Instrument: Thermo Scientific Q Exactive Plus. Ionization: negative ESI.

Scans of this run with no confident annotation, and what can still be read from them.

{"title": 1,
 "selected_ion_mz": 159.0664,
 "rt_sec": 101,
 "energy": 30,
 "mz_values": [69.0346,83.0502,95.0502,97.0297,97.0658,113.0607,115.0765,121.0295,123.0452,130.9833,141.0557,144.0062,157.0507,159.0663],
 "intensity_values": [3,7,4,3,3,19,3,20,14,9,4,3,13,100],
 "assignment": ["C4H5O-","C5H7O-","C6H7O-","C5H5O2-","C6H9O-","C6H9O2-","C6H11O2-","","C7H7O2-","","C7H9O3-","","","precursor"]}
ID: The ion is C7H11O4-. (p = 1.00)

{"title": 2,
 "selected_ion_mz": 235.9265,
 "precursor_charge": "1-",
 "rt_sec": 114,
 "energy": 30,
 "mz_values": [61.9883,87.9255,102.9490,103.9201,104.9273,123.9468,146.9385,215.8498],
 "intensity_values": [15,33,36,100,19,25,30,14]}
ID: Likely inorganic or metal-containing ion. (p = 0.80)

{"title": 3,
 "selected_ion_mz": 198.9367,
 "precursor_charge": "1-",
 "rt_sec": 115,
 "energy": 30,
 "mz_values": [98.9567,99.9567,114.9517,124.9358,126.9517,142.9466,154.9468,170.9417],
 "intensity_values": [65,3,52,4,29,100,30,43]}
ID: Likely inorganic or metal-containing ion. (p = 0.80)

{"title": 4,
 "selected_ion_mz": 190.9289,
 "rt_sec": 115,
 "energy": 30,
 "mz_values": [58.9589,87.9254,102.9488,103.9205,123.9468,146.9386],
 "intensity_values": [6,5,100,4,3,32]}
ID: Likely inorganic or metal-containing ion. (p = 0.80)

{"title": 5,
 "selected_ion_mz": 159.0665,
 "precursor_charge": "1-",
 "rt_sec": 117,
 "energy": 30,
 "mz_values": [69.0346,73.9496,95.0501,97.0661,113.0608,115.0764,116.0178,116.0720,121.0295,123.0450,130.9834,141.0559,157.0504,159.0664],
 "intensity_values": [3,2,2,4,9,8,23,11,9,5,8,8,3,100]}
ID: The ion is C7H11O4-.

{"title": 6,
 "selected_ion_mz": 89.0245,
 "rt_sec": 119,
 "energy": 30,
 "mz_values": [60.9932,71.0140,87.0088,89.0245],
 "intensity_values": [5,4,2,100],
 "assignment": ["CHO3-","C3H3O2-","","precursor"]}
ID: [M-H]- of C3H6O3; a weak lead is Lactic acid, CC(O)C(=O)O or something close to it. (p = 0.53).
Chance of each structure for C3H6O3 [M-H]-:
- Lactic acid, CC(O)C(=O)O 0.43
- Dihydroxyacetone, O=C(CO)CO 0.06
- not listed 0.51

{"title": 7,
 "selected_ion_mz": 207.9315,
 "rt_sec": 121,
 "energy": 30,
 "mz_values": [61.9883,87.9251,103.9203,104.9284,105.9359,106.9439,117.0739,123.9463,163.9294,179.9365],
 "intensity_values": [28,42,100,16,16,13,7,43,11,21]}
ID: Likely inorganic or metal-containing ion. (p = 0.80)

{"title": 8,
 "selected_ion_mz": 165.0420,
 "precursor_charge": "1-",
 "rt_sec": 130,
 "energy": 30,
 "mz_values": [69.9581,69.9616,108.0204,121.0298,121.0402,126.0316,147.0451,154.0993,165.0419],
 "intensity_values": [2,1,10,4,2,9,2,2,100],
 "assignment": ["","","C4H2N3O-","","","C4H4N3O2-","","","precursor"]}
ID: Likely 1-Methylxanthine, Cn1c(=O)[nH]c2nc[nH]c2c1=O (C6H6N4O2, [M-H]-). Class: Imidazopyrimidines. (p = 0.85).
Chance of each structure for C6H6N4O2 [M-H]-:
- 1-Methylxanthine, Cn1c(=O)[nH]c2nc[nH]c2c1=O 0.85
- not listed 0.15

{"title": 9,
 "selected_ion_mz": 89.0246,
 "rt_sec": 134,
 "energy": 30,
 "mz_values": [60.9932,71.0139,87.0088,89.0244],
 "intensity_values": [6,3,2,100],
 "assignment": ["CHO3-","C3H3O2-","","precursor"]}
ID: [M-H]- of C3H6O3; a weak lead is Lactic acid, CC(O)C(=O)O or something close to it. (p = 0.53).
Chance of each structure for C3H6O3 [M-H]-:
- Lactic acid, CC(O)C(=O)O 0.22
- Dihydroxyacetone, O=C(CO)CO 0.06
- not listed 0.72

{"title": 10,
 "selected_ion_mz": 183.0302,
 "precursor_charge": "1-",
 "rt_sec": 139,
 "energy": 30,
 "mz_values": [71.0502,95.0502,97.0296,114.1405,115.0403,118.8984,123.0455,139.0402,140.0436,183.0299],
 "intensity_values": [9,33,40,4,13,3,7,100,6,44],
 "assignment": ["","C6H7O-","C5H5O2-","","","","","C7H7O3-","","precursor"]}
ID: [M-H]- of C8H8O5; a weak lead is 2,4,6-trihydroxy-3-methylbenzoic acid, Cc1c(O)cc(O)c(C(=O)O)c1O or something close to it. Class: Benzene and substituted derivatives. (p = 0.50).
Chance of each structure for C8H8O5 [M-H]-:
- 2,4,6-trihydroxy-3-methylbenzoic acid, Cc1c(O)cc(O)c(C(=O)O)c1O 0.47
- 2-(4-hydroxy-2-methyl-6-oxopyran-3-yl)acetic acid, Cc1oc(=O)cc(O)c1CC(=O)O 0.03
- not listed 0.50

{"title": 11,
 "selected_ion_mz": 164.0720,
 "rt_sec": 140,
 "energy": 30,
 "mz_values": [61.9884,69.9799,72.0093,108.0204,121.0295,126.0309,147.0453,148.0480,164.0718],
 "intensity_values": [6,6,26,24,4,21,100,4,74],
 "assignment": ["","","C2H2NO2-","","C7H5O2-","","C9H7O2-","","precursor"]}
ID: Likely Phenylalanine, NC(Cc1ccccc1)C(=O)O (C9H11NO2, [M-H]-). Class: Carboxylic acids and derivatives. (p = 0.71).
Chance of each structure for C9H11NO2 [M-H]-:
- Phenylalanine, NC(Cc1ccccc1)C(=O)O 0.71
- not listed 0.29

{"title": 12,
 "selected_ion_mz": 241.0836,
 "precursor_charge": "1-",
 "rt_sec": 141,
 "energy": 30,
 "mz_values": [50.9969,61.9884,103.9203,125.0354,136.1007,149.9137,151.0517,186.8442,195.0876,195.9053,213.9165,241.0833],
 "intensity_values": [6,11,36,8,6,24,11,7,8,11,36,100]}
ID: The ion is C10H13N2O5-.

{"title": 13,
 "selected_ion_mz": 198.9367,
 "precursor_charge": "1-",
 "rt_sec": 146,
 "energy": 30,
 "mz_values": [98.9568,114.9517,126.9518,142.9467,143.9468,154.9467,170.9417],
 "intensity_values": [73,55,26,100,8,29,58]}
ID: Likely inorganic or metal-containing ion. (p = 0.80)

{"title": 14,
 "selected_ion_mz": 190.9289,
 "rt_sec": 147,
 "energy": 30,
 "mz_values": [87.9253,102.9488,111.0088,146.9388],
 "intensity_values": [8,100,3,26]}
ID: Likely inorganic or metal-containing ion. (p = 0.80)

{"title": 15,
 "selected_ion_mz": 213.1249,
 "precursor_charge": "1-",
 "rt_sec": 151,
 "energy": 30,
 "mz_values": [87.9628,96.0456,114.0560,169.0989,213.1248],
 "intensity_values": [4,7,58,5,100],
 "assignment": ["","C5H6NO-","C5H8NO2-","C8H13N2O2-","precursor"]}
ID: C10H17N2O3-; most likely C10H18N2O3 as [M-H]-. No structure assigned. Class: Carboxylic acids and derivatives. (p = 0.89)
